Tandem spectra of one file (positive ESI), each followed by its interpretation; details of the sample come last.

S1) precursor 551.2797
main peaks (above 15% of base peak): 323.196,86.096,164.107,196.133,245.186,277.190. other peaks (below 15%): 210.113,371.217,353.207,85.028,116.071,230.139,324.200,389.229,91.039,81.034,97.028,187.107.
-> Candidate ion formulas, none certain: C24H43N2O12+ (score 0.30, explains 96%). Mass differences fit C6H12O6 to 371.217. By mass alone: 164.107 C10H14NO+, 116.071 C5H10NO2+, 97.028 C5H5O2+, 91.039 C3H7O3+, 86.096 C5H12N+, 85.028 C4H5O2+, 81.034 C5H5O+. tR 111 s.

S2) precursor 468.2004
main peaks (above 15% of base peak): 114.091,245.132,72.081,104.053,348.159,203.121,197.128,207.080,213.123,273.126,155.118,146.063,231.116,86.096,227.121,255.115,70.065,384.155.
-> Candidate ion formulas, none certain: C18H34N3O9S+ (score 0.17, explains 96%). By mass alone: 155.118 C8H15N2O+, 114.091 C6H12NO+, 86.096 C5H12N+, 72.081 C4H10N+, 70.065 C4H8N+. tR 112 s.

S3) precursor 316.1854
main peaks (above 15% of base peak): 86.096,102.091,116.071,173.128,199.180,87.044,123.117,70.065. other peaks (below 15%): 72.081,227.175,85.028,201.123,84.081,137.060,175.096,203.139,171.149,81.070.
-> Tentative composition C14H26N3O5+. This scan alone may not settle the call. tR 113 s.
Peaks: 70.065 C4H8N+; 72.081 C4H10N+; 81.070 C6H9+; 84.081 C5H10N+; 85.028 C4H5O2+; 86.096 C5H12N+; 87.044 C4H7O2+; 102.091 C5H12NO+; 116.071 C5H10NO2+; 123.117 C9H15+; 137.060 C8H9O2+; 171.149 C9H19N2O+; 173.128 C8H17N2O2+; 175.096 C8H15O4+; 199.180 C11H23N2O+; 201.123 C9H17N2O3+; 203.139 C9H19N2O3+; 227.175 C12H23N2O2+ (C2H3NO3 lost)

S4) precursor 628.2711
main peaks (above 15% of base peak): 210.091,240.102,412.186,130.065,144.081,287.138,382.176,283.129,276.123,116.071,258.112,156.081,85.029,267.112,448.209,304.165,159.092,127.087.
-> Mass differences fit C6H12O6 to 448.209, C12H20O10 to 304.165. By mass alone: 159.092 C10H11N2+, 156.081 C11H10N+, 144.081 C10H10N+, 130.065 C9H8N+, 127.087 C6H11N2O+, 116.071 C5H10NO2+, 85.029 C4H5O2+. tR 118 s.

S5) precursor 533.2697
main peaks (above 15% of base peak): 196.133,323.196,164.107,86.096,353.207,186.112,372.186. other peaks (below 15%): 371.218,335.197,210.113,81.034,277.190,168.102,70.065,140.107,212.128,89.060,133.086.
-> Candidate ion formulas, none certain: C24H41N2O11+ (score 0.57, explains 100%). Assuming C24H41N2O11+: fragment formulas: 372.186 C14H30NO10+, 371.218 C18H31N2O6+, 353.207 C18H29N2O5+, 335.197 C18H27N2O4+, 323.196 C17H27N2O4+, 277.190 C16H25N2O2+, 212.128 C11H18NO3+, 210.113 C11H16NO3+, 196.133 C11H18NO2+, 186.112 C9H16NO3+, 168.102 C9H14NO2+, 164.107 C10H14NO+, 140.107 C8H14NO+, 89.060 C4H9O2+, 86.096 C5H12N+, 81.034 C5H5O+, 70.065 C4H8N+. Mass differences fit C6H10O5 to 371.218, C6H12O6 to 353.207. tR 119 s.

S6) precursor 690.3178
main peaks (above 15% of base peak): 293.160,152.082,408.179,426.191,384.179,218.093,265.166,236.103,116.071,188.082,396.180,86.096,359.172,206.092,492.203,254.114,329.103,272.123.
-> By mass alone: 152.082 C7H10N3O+, 116.071 C5H10NO2+, 86.096 C5H12N+. tR 122 s.

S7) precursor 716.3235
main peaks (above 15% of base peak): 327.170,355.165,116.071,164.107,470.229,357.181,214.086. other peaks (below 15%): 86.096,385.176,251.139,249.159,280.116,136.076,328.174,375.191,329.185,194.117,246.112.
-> By mass alone: 164.107 C10H14NO+, 136.076 C8H10NO+, 116.071 C5H10NO2+, 86.096 C5H12N+. tR 128 s.

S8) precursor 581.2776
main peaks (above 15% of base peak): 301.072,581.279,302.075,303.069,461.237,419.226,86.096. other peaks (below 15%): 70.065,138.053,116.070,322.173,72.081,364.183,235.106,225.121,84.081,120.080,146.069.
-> Tentative composition C25H42N4NaO10+. This scan alone may not settle the call. tR 131 s.
Peaks: 70.065 C4H8N+; 72.081 C4H10N+; 84.081 C5H10N+; 86.096 C5H12N+; 116.070 C5H10NO2+; 120.080 C8H10N+; 138.053 C5H9NNaO2+; 225.121 C9H18N2NaO3+; 235.106 C10H16N2NaO3+; 301.072 C17H9N4O2+; 302.075 C12H13N3NaO5+; 303.069 C10H16NaO9+; 322.173 C14H25N3NaO4+; 364.183 C16H27N3NaO5+; 419.226 C19H32N4NaO5+; 581.279 precursor

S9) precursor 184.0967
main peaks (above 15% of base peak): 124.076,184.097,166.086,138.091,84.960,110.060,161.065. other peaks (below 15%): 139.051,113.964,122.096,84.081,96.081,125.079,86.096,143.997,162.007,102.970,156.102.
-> C9H14NO3+; most likely C9H13NO3 as [M+H]+. No structure assigned. tR 133 s.
Possible structures for C9H13NO3 [M+H]+ (probability): CC1(C)OC(=O)C2C(=O)NCCC21 (7%); O=C(O)CC12CCCN1C(=O)CC2 (in silico) (4%); none of these (89%)
Peaks: 84.081 C5H10N+; 86.096 C5H12N+ (C4H2O3 lost); 96.081 C6H10N+ (C3H4O3 lost); 110.060 C6H8NO+ (C3H6O2 lost); 122.096 C8H12N+ (CH2O3 lost); 124.076 C7H10NO+ (C2H4O2 lost); 138.091 C8H12NO+ (CH2O2 lost); 166.086 C9H12NO2+ (H2O lost); 184.097 precursor

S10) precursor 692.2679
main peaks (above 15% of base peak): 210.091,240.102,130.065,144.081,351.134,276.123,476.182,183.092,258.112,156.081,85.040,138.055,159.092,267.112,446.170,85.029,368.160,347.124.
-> By mass alone: 159.092 C10H11N2+, 156.081 C11H10N+, 144.081 C10H10N+, 138.055 C7H8NO2+, 130.065 C9H8N+, 85.040 C3H5N2O+, 85.029 C4H5O2+. tR 133 s.

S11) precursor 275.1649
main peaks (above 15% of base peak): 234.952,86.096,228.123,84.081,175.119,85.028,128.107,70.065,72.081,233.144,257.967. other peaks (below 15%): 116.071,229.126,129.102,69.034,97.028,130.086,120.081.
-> By mass alone: 129.102 C6H13N2O+, 128.107 C7H14NO+, 97.028 C5H5O2+, 86.096 C5H12N+, 85.028 C4H5O2+, 84.081 C5H10N+, 72.081 C4H10N+, 70.065 C4H8N+, 69.034 C4H5O+. tR 134 s.

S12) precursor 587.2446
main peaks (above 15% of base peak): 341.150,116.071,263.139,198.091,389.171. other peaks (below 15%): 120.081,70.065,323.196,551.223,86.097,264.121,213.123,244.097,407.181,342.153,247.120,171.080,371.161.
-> Mass differences fit 2 H2O to 551.223, C12H20O10 to 263.139. By mass alone: 120.081 C8H10N+, 116.071 C5H10NO2+, 86.097 C5H12N+, 70.065 C4H8N+. tR 136 s.

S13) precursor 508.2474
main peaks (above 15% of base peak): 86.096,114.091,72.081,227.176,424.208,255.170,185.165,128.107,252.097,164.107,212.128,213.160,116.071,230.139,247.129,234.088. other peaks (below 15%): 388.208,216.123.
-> C21H38N3O11+; most likely C21H37N3O11 as [M+H]+. No structure assigned. tR 136 s.
Peaks: 72.081 C4H10N+; 86.096 C5H12N+; 114.091 C6H12NO+; 116.071 C5H10NO2+; 128.107 C7H14NO+; 164.107 C10H14NO+; 185.165 C10H21N2O+; 212.128 C11H18NO3+; 213.160 C11H21N2O2+; 216.123 C10H18NO4+; 227.176 C12H23N2O2+; 230.139 C11H20NO4+; 234.088 C11H12N3O3+; 247.129 C10H19N2O5+; 252.097 C11H14N3O4+; 255.170 C13H23N2O3+; 388.208 C17H30N3O7+; 424.208 C20H30N3O7+ (CH8O4 lost)

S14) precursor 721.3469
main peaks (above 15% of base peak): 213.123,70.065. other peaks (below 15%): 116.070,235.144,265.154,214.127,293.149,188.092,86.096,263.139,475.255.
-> Candidate ion formulas, none certain: C43H49N2O8+ (score 0.10, explains 95%). By mass alone: 116.070 C5H10NO2+, 70.065 C4H8N+. tR 138 s.

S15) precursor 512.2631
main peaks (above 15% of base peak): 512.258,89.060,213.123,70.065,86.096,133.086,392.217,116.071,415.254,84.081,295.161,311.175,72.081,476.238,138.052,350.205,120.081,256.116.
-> By mass alone: 120.081 C8H10N+, 116.071 C5H10NO2+, 89.060 C4H9O2+, 86.096 C5H12N+, 84.081 C5H10N+, 72.081 C4H10N+, 70.065 C4H8N+. tR 138 s.

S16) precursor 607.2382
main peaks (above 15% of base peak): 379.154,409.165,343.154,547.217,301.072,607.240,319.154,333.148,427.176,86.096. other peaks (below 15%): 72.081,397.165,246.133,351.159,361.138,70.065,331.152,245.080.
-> Mass differences fit C2H4O2 to 547.217, C6H12O6 to 427.176. By mass alone: 86.096 C5H12N+, 72.081 C4H10N+, 70.065 C4H8N+. tR 139 s.

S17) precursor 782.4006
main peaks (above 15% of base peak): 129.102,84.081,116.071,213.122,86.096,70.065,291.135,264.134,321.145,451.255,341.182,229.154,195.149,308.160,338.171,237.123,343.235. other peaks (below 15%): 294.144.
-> By mass alone: 129.102 C6H13N2O+, 116.071 C5H10NO2+, 86.096 C5H12N+, 84.081 C5H10N+, 70.065 C4H8N+. tR 143 s.

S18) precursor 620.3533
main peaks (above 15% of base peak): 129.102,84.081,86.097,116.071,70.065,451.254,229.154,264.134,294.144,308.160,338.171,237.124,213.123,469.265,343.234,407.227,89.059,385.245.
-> By mass alone: 129.102 C6H13N2O+, 116.071 C5H10NO2+, 89.059 C4H9O2+, 86.097 C5H12N+, 84.081 C5H10N+, 70.065 C4H8N+. tR 144 s.

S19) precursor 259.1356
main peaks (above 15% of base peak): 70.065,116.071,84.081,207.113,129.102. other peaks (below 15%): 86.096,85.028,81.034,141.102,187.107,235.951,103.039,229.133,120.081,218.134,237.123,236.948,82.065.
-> By mass alone: 129.102 C6H13N2O+, 116.071 C5H10NO2+, 103.039 C4H7O3+, 85.028 C4H5O2+, 81.034 C5H5O+. tR 145 s.

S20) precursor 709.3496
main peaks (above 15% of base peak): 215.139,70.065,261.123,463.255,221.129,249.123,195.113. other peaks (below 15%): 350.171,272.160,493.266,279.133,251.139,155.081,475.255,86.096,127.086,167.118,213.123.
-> Candidate ion formulas, none certain: C30H53N4O15+ (score 0.16, explains 100%). By mass alone: 167.118 C9H15N2O+, 155.081 C7H11N2O2+, 127.086 C6H11N2O+, 86.096 C5H12N+, 70.065 C4H8N+. tR 148 s.

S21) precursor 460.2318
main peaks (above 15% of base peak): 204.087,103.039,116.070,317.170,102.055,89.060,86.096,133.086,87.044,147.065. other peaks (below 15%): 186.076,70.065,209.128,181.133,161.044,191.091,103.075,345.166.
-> By mass alone: 161.044 C6H9O5+, 147.065 C6H11O4+, 116.070 C5H10NO2+, 103.075 C5H11O2+, 103.039 C4H7O3+, 102.055 C4H8NO2+, 89.060 C4H9O2+, 87.044 C4H7O2+, 86.096 C5H12N+, 70.065 C4H8N+. tR 150 s.

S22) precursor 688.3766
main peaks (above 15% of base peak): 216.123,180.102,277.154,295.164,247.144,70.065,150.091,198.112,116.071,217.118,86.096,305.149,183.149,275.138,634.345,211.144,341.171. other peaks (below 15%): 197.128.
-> Mass differences fit 3 H2O to 634.345. By mass alone: 150.091 C9H12NO+, 116.071 C5H10NO2+, 86.096 C5H12N+, 70.065 C4H8N+. tR 152 s.

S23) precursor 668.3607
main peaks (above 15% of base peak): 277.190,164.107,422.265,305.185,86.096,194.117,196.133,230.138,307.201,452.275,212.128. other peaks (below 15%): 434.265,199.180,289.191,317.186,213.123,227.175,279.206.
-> By mass alone: 164.107 C10H14NO+, 86.096 C5H12N+. tR 156 s.

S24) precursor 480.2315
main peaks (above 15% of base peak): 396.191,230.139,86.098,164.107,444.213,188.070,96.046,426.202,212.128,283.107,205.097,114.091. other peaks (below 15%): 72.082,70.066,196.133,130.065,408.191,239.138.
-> C23H34N3O8+; most likely C23H33N3O8 as [M+H]+. No structure assigned. Class: Carboxylic acids and derivatives. tR 158 s.
Possible structures for C23H33N3O8 [M+H]+ (probability): CC(C)CC(NCC(=O)C(O)C(O)C(O)CO)C(=O)NC(Cc1c[nH]c2ccccc12)C(=O)O (in silico) (15%); CCC(C)C(NCC(=O)C(O)C(O)C(O)CO)C(=O)NC(Cc1c[nH]c2ccccc12)C(=O)O (in silico) (4%); none of these (81%)
Peaks: 114.091 C6H12NO+; 130.065 C9H8N+; 164.107 C10H14NO+; 188.070 C11H10NO2+; 196.133 C11H18NO2+; 205.097 C11H13N2O2+; 212.128 C11H18NO3+; 230.139 C11H20NO4+; 239.138 C12H19N2O3+; 396.191 C22H26N3O4+ (CH8O4 lost); 408.191 C23H26N3O4+ (H8O4 lost); 426.202 C23H28N3O5+ (3 H2O lost); 444.213 C23H30N3O6+ (2 H2O lost)

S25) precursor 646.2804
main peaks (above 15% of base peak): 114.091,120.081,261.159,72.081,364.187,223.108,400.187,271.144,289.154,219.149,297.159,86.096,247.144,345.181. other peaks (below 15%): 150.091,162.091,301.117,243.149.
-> By mass alone: 150.091 C9H12NO+, 120.081 C8H10N+, 114.091 C6H12NO+, 86.096 C5H12N+, 72.081 C4H10N+. tR 159 s.

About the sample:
Source: Homo sapiens
MS platform: Q Exactive
Study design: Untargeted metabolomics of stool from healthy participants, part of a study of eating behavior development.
Clinical group: healthy
Method: C18 RP-UHPLC, Q Exactive, positive mode
Material: stool
Extract: ethanol-water (9:1)
Study: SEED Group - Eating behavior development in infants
